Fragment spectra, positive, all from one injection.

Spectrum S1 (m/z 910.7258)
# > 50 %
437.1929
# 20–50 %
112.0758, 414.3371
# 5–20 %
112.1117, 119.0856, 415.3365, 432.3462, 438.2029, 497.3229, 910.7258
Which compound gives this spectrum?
By mass alone: 119.0856 C9H11+, 112.1117 C7H14N+. Elutes at 4.8 min.

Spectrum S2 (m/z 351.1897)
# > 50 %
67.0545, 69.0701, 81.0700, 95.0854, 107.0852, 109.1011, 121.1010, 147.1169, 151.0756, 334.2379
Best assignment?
By mass alone: 147.1169 C11H15+, 109.1011 C8H13+, 107.0852 C8H11+, 95.0854 C7H11+, 81.0700 C6H9+, 69.0701 C5H9+, 67.0545 C5H7+. Elutes at 4.9 min.

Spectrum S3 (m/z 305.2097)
# > 50 %
91.0542 [C7H7+]
# 20–50 %
58.0656, 180.1019, 212.2368
# 5–20 %
81.0701 [C6H9+], 92.0575, 95.0855 [C7H11+], 107.0856 [C8H11+], 109.1011 [C8H13+], 305.2089 [C17H30NaO3+ (precursor)]
What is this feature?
C17H30NaO3+; most likely C17H30O3 as [M+Na]+. No structure assigned. Elutes at 4.9 min.

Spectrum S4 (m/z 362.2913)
# > 50 %
277.2155 [C18H29O2+ (loss of CH11NO3)], 309.2417 [C19H33O3+ (loss of 2 H2O + NH3)]
# 20–50 %
57.0704 [C4H9+], 81.0700 [C6H9+], 95.0856 [C7H11+], 107.0855 [C8H11+], 121.1010, 135.1165 [C10H15+], 253.1953, 299.1993
What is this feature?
A weak lead: FA 18:1;O3 methyl ester, C19H36O5, [M+NH4]+. Elutes at 5.0 min.

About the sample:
Source: Mus musculus
Mass spectrometer: Q Exactive
Preparation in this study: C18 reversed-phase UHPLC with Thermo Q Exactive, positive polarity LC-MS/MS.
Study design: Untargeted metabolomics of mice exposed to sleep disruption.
Treatment: sleep disruption (group not specified)
Method: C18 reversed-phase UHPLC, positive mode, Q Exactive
Strain: C57BL/6N
Title: ONR MouseStudy
Keywords: Sleep disruption
